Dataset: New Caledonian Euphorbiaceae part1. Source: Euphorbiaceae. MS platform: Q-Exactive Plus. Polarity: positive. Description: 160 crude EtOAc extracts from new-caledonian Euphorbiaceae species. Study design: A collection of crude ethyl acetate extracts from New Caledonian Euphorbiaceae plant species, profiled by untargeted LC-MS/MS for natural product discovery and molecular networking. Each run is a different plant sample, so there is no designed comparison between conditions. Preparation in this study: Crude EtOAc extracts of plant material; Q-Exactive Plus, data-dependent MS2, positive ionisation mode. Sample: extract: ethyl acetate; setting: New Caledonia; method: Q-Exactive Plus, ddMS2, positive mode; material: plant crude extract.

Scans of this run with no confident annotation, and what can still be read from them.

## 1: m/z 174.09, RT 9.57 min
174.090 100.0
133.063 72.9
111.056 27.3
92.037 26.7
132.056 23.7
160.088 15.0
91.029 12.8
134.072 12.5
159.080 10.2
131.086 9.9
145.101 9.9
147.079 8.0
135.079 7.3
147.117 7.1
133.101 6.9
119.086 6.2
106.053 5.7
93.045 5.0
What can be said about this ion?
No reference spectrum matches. No formula scored well. Fragments with one fitting formula: 159.080 C11H11O+, 134.072 C7H8N3+, 132.056 C7H6N3+, 131.086 C10H11+, 119.086 C9H11+.

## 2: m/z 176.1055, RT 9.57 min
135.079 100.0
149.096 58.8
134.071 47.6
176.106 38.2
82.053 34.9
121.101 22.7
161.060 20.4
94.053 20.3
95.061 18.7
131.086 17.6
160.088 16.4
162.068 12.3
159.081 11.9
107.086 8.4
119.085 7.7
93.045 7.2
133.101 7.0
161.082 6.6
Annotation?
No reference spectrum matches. No formula scored well. Fragments with one fitting formula: 161.082 C8H9N4+, 149.096 C10H13O+, 134.071 C7H8N3+, 131.086 C10H11+, 119.085 C9H11+, 107.086 C8H11+.

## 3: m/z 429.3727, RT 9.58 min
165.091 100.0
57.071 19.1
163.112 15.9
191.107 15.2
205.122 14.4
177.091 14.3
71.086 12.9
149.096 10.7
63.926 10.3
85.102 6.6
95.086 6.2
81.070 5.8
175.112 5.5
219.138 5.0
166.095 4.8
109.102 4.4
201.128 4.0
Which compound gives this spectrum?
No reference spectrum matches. No formula scored well. Fragments with one fitting formula: 163.112 C11H15O+, 149.096 C10H13O+, 95.086 C7H11+, 85.102 C6H13+, 81.070 C6H9+.
